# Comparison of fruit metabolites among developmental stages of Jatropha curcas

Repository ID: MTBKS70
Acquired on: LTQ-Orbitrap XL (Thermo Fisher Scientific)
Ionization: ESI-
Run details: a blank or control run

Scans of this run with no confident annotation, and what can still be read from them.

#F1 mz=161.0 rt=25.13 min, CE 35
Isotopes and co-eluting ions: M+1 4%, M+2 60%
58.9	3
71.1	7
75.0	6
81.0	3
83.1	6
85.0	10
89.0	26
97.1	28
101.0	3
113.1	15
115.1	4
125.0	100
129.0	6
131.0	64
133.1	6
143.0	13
Best ion formula, uncertain: C6H3Cl2O-. A better scan would help confirm this.

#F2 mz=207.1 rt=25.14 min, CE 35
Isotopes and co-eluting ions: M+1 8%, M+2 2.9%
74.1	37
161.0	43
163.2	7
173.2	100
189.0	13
Best ion formula, uncertain: C10H11N2OS-. May be an in-source fragment.

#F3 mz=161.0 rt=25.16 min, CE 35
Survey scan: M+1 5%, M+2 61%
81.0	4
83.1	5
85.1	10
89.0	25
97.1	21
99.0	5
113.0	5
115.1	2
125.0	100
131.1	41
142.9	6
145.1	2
Best ion formula, uncertain: C6H3Cl2O-. A better scan would help confirm this.

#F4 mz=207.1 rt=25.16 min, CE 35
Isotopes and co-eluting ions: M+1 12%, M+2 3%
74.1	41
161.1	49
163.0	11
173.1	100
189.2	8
Best ion formula, uncertain: C10H11N2OS-. May be an in-source fragment.

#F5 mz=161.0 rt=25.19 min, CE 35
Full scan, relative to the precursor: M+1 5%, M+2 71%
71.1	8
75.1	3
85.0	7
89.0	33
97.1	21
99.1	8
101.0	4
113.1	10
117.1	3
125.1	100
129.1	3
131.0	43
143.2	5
Best ion formula, uncertain: C6H3Cl2O-. A better scan would help confirm this.

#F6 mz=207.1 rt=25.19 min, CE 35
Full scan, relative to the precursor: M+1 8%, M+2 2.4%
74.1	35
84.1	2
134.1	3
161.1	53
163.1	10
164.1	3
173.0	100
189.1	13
Best ion formula, uncertain: C10H11N2OS-. May be an in-source fragment.

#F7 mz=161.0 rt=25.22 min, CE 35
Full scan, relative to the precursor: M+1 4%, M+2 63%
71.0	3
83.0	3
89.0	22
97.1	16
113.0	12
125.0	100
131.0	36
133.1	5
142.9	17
Best ion formula, uncertain: C6H3Cl2O-. A better scan would help confirm this.

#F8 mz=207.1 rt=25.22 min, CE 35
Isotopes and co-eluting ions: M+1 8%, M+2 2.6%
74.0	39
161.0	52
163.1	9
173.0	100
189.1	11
Best ion formula, uncertain: C10H11N2OS-. May be an in-source fragment.

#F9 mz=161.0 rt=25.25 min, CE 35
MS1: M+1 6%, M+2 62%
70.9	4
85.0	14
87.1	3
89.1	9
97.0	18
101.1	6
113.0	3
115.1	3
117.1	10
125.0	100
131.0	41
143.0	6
Best ion formula, uncertain: C6H3Cl2O-. May be an in-source fragment.

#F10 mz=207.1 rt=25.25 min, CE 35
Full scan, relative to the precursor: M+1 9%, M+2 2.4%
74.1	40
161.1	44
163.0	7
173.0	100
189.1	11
Best ion formula, uncertain: C10H11N2OS-. May be an in-source fragment.

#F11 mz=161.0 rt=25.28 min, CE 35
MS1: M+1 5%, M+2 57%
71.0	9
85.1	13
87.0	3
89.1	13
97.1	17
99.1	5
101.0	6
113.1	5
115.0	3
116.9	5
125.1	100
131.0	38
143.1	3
Best ion formula, uncertain: C6H3Cl2O-. A better scan would help confirm this.

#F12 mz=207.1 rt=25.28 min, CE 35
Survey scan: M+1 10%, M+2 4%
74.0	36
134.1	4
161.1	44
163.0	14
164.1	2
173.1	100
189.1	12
Best ion formula, uncertain: C10H11N2OS-. May be an in-source fragment.

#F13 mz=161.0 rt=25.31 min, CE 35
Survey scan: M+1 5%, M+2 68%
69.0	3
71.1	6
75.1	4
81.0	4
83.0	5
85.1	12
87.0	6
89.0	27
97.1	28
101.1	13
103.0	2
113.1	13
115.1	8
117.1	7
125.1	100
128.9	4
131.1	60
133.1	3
Best ion formula, uncertain: C6H3Cl2O-. A better scan would help confirm this.

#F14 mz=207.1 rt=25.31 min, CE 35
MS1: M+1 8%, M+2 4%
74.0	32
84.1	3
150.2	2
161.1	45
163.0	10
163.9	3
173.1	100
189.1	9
Best ion formula, uncertain: C10H11N2OS-. May be an in-source fragment.

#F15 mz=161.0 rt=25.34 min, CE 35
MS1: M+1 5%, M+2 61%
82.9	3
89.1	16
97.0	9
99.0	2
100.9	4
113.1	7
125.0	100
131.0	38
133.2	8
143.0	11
Best ion formula, uncertain: C6H3Cl2O-. A better scan would help confirm this.

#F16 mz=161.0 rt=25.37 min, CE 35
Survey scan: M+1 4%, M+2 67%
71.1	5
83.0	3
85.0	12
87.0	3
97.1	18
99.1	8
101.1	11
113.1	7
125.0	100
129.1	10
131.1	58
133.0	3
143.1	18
Best ion formula, uncertain: C6H3Cl2O-. A better scan would help confirm this.

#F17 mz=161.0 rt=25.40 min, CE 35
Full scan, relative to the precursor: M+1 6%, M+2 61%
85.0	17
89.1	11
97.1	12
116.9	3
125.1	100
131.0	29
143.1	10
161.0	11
Best ion formula, uncertain: C6H3Cl2O-. A better scan would help confirm this.

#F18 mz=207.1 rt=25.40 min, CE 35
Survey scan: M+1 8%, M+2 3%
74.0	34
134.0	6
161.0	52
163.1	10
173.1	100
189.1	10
Best ion formula, uncertain: C10H11N2OS-. May be an in-source fragment.

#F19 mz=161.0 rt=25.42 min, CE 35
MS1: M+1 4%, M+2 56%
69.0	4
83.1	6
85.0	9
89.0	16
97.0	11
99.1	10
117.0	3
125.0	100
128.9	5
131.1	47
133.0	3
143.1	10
Best ion formula, uncertain: C6H3Cl2O-. A better scan would help confirm this.

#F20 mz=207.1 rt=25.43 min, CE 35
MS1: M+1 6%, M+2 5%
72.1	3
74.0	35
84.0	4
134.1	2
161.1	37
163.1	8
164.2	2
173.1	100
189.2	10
Best ion formula, uncertain: C10H11N2OS-. May be an in-source fragment.

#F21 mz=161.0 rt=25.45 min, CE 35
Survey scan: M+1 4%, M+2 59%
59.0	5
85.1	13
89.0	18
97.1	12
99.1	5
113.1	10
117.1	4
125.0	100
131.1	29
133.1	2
Best ion formula, uncertain: C6H3Cl2O-. May be an in-source fragment.

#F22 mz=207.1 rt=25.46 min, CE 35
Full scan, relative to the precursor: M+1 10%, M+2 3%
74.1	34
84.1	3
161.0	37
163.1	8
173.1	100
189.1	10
Best ion formula, uncertain: C10H11N2OS-. May be an in-source fragment.

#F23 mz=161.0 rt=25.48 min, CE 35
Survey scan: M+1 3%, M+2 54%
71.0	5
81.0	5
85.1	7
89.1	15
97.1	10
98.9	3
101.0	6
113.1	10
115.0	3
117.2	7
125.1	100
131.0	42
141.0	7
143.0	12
Best ion formula, uncertain: C6H3Cl2O-. May be an in-source fragment.

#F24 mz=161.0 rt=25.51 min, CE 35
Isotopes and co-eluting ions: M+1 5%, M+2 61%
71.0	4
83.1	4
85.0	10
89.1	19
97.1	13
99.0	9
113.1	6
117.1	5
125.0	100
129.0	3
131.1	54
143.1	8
Composition C6H3Cl2O-; not identified further. May be an in-source fragment.

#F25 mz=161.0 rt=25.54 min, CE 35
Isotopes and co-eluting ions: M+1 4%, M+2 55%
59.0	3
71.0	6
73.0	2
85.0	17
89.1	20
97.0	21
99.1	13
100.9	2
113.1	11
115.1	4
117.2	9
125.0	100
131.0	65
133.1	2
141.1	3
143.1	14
Best ion formula, uncertain: C6H3Cl2O-. May be an in-source fragment.
